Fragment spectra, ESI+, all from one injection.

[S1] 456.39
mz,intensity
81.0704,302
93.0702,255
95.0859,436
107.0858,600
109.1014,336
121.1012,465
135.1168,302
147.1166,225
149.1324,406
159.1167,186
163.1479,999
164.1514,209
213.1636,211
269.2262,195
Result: By mass alone: 163.1479 C12H19+, 159.1167 C12H15+, 149.1324 C11H17+, 147.1166 C11H15+, 109.1014 C8H13+, 107.0858 C8H11+, 95.0859 C7H11+, 93.0702 C7H9+, 81.0704 C6H9+. RT = 7.4 min

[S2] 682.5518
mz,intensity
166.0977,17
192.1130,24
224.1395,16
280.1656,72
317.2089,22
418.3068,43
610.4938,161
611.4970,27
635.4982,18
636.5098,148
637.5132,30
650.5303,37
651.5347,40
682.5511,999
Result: By mass alone: 166.0977 C8H12N3O+. RT = 7.4 min

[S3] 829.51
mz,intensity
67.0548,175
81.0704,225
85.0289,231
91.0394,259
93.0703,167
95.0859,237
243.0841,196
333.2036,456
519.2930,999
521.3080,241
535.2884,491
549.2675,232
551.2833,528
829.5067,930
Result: By mass alone: 95.0859 C7H11+, 93.0703 C7H9+, 91.0394 C3H7O3+, 85.0289 C4H5O2+, 81.0704 C6H9+, 67.0548 C5H7+. RT = 7.5 min

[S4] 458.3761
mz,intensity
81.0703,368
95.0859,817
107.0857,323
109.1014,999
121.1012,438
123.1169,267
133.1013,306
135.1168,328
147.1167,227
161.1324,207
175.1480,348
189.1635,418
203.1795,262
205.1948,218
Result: By mass alone: 161.1324 C12H17+, 147.1167 C11H15+, 123.1169 C9H15+, 109.1014 C8H13+, 107.0857 C8H11+, 95.0859 C7H11+, 81.0703 C6H9+. RT = 7.6 min

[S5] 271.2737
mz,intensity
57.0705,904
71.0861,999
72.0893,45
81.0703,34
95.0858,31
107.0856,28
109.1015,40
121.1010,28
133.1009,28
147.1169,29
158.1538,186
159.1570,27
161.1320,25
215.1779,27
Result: By mass alone: 158.1538 C9H20NO+, 71.0861 C5H11+. RT = 7.6 min

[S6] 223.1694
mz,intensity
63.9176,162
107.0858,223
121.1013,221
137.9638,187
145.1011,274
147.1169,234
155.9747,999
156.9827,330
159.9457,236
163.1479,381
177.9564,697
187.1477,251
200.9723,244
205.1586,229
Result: By mass alone: 163.1479 C12H19+, 147.1169 C11H15+, 107.0858 C8H11+. RT = 7.9 min

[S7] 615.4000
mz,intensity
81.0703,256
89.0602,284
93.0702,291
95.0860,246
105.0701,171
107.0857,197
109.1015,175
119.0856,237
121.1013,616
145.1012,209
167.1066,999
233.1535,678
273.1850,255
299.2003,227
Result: By mass alone: 145.1012 C11H13+, 119.0856 C9H11+, 109.1015 C8H13+, 107.0857 C8H11+, 105.0701 C8H9+, 95.0860 C7H11+, 93.0702 C7H9+, 89.0602 C4H9O2+, 81.0703 C6H9+. Often a marker: 89.0602 (polyethylene glycol unit); isomers are possible. RT = 8.0 min

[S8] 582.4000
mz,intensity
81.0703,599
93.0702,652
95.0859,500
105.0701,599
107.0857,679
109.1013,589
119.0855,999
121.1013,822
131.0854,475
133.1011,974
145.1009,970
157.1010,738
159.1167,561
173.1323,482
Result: By mass alone: 173.1323 C13H17+, 159.1167 C12H15+, 157.1010 C12H13+, 145.1009 C11H13+, 131.0854 C10H11+, 119.0855 C9H11+, 109.1013 C8H13+, 107.0857 C8H11+, 105.0701 C8H9+, 95.0859 C7H11+, 93.0702 C7H9+, 81.0703 C6H9+. RT = 8.2 min

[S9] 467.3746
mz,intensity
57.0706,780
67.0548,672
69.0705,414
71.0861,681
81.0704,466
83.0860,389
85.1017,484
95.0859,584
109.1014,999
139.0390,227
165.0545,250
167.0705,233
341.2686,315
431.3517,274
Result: By mass alone: 139.0390 C7H7O3+, 109.1014 C8H13+, 95.0859 C7H11+, 85.1017 C6H13+, 83.0860 C6H11+, 81.0704 C6H9+, 71.0861 C5H11+, 69.0705 C5H9+, 67.0548 C5H7+. RT = 8.2 min

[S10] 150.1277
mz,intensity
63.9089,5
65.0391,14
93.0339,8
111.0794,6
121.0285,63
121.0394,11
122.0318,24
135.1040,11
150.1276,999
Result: By mass alone: 65.0391 C5H5+. RT = 8.3 min

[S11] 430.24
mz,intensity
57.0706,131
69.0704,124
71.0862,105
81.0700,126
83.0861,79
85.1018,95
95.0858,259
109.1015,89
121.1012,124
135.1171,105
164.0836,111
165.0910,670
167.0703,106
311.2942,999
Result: By mass alone: 109.1015 C8H13+, 95.0858 C7H11+, 85.1018 C6H13+, 83.0861 C6H11+, 81.0700 C6H9+, 69.0704 C5H9+. RT = 8.3 min

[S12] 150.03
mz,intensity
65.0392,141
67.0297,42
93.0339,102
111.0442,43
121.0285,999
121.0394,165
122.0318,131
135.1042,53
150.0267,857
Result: By mass alone: 93.0339 C6H5O+. RT = 8.3 min

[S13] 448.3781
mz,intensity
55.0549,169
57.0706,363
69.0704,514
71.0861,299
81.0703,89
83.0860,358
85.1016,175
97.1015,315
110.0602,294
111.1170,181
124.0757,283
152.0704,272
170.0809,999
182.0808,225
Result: By mass alone: 170.0809 C8H12NO3+, 152.0704 C8H10NO2+, 124.0757 C7H10NO+, 111.1170 C8H15+, 110.0602 C6H8NO+, 97.1015 C7H13+, 85.1016 C6H13+, 83.0860 C6H11+, 81.0703 C6H9+, 71.0861 C5H11+, 69.0704 C5H9+. RT = 8.5 min

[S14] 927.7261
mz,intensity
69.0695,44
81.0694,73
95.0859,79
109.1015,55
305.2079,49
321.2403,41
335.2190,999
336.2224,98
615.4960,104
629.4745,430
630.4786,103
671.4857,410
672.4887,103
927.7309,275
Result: By mass alone: 109.1015 C8H13+, 95.0859 C7H11+. RT = 8.6 min

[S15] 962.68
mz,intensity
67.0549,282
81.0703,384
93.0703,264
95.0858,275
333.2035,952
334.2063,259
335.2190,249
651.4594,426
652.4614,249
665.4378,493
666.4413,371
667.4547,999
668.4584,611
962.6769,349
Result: By mass alone: 95.0858 C7H11+, 93.0703 C7H9+, 81.0703 C6H9+. RT = 8.6 min

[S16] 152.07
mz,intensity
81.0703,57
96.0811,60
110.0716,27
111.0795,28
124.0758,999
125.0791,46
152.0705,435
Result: By mass alone: 124.0758 C7H10NO+, 96.0811 C6H10N+, 81.0703 C6H9+. RT = 8.6 min

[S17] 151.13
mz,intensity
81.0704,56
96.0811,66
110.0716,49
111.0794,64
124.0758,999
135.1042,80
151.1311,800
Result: Not annotated. RT = 8.6 min

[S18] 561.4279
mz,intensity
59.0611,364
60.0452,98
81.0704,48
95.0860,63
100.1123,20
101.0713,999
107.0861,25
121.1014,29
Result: By mass alone: 101.0713 C4H9N2O+, 95.0860 C7H11+. RT = 8.6 min

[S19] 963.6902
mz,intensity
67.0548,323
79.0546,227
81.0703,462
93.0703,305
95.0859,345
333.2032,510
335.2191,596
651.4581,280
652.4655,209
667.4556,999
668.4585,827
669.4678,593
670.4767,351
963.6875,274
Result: By mass alone: 95.0859 C7H11+, 93.0703 C7H9+, 81.0703 C6H9+, 79.0546 C6H7+, 67.0548 C5H7+. RT = 8.7 min

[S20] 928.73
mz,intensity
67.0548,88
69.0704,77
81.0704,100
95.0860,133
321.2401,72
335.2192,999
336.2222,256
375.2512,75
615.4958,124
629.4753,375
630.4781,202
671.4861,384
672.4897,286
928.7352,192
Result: Ion formula probably C55H100NaO9+. RT = 8.8 min

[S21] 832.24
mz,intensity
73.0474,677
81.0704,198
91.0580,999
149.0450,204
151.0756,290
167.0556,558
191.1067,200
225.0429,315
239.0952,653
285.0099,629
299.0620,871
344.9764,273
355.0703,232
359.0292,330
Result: Likely siloxane background ion. Confidence 0.95. RT = 8.8 min

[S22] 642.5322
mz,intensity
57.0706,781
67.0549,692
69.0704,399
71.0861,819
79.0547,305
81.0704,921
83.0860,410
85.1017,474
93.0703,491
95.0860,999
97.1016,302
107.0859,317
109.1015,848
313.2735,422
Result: By mass alone: 109.1015 C8H13+, 107.0859 C8H11+, 97.1016 C7H13+, 95.0860 C7H11+, 93.0703 C7H9+, 85.1017 C6H13+, 83.0860 C6H11+, 81.0704 C6H9+, 79.0547 C6H7+, 71.0861 C5H11+, 69.0704 C5H9+. RT = 8.8 min

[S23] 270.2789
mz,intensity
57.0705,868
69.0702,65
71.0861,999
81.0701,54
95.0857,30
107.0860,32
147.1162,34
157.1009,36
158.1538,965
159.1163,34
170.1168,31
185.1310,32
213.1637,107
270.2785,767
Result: By mass alone: 158.1538 C9H20NO+, 71.0861 C5H11+, 69.0702 C5H9+. RT = 8.8 min

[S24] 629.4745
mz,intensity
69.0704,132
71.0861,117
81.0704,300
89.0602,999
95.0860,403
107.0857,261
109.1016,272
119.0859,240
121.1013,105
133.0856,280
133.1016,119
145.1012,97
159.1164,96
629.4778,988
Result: By mass alone: 145.1012 C11H13+, 119.0859 C9H11+, 109.1016 C8H13+, 107.0857 C8H11+, 95.0860 C7H11+, 89.0602 C4H9O2+, 81.0704 C6H9+, 71.0861 C5H11+, 69.0704 C5H9+. Often a marker: 89.0602 (polyethylene glycol unit); isomers are possible. RT = 8.9 min

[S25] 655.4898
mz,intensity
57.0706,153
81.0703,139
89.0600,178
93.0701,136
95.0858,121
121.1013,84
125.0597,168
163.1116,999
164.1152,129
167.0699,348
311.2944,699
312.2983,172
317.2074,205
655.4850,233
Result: By mass alone: 163.1116 C11H15O+, 125.0597 C7H9O2+, 95.0858 C7H11+, 93.0701 C7H9+, 89.0600 C4H9O2+, 81.0703 C6H9+. Often a marker: 89.0600 (polyethylene glycol unit); isomers are possible. RT = 9.2 min

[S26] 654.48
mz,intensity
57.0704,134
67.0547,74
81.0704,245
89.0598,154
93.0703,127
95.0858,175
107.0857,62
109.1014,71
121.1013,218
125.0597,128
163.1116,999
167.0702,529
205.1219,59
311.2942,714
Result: By mass alone: 163.1116 C11H15O+, 125.0597 C7H9O2+, 109.1014 C8H13+, 107.0857 C8H11+, 95.0858 C7H11+, 93.0703 C7H9+, 89.0598 C4H9O2+, 81.0704 C6H9+, 67.0547 C5H7+, 57.0704 C4H9+. Often a marker: 89.0598 (polyethylene glycol unit); isomers are possible. RT = 9.2 min

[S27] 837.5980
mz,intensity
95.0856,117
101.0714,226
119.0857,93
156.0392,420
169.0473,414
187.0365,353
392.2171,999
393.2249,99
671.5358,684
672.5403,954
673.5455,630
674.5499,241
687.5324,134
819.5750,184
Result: By mass alone: 119.0857 C9H11+, 101.0714 C4H9N2O+, 95.0856 C7H11+. RT = 9.4 min

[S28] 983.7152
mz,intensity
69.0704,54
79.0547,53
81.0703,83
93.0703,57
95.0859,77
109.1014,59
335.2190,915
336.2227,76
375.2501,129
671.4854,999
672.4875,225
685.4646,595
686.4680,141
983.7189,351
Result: By mass alone: 109.1014 C8H13+, 95.0859 C7H11+, 93.0703 C7H9+, 81.0703 C6H9+, 79.0547 C6H7+, 69.0704 C5H9+. RT = 9.5 min

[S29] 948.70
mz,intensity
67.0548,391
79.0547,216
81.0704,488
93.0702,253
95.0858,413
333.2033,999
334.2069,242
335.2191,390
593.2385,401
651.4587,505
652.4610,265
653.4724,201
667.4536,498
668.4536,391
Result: By mass alone: 95.0858 C7H11+, 93.0702 C7H9+, 81.0704 C6H9+, 79.0547 C6H7+, 67.0548 C5H7+. RT = 9.7 min

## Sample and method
Organism or sample type: Euphorbiaceae
Instrument: Q-Exactive Plus
Study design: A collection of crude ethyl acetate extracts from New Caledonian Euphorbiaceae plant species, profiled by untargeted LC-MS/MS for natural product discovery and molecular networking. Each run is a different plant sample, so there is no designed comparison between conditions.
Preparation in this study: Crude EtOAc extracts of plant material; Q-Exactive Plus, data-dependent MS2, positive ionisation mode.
Extract: ethyl acetate
Setting: New Caledonia
Method: Q-Exactive Plus, ddMS2, positive mode
Material: plant crude extract
Data set: New Caledonian Euphorbiaceae part1
Keywords: euphorbiaceae, new-caledonia
Repository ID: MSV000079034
